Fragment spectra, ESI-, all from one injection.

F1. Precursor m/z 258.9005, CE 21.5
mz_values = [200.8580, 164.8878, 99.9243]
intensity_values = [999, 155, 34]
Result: Likely inorganic or metal-containing ion. This scan alone may not settle the call. Estimated probability 0.78. Elutes at 27.1 min.

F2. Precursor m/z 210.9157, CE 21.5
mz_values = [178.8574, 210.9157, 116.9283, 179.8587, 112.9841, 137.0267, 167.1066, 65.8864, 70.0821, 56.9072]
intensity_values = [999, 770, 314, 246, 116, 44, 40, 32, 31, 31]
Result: Likely inorganic or metal-containing ion. Estimated probability 0.80. The spectrum may be mixed. Elutes at 27.2 min.

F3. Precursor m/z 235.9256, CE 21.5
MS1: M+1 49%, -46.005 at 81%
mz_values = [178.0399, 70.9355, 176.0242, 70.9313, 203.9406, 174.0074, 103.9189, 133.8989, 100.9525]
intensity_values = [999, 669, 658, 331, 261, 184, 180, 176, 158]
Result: Likely inorganic or metal-containing ion. This scan alone may not settle the call. Estimated probability 0.78. Elutes at 27.2 min.

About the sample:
Organism or sample type: Solanum lycopersicum
Instrument: Thermo Q Exactive Plus Orbitrap
Study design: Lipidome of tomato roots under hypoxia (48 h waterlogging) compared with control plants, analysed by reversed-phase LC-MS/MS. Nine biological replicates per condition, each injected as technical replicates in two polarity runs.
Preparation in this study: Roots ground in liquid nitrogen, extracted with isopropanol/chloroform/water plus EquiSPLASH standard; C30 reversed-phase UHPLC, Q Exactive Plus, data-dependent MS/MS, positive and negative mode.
Treatment: hypoxia (48 h waterlogging)
Material: roots
Method: C30 reversed phase, negative mode
Extract: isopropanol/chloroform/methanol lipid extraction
Strain: Moneymaker
Title: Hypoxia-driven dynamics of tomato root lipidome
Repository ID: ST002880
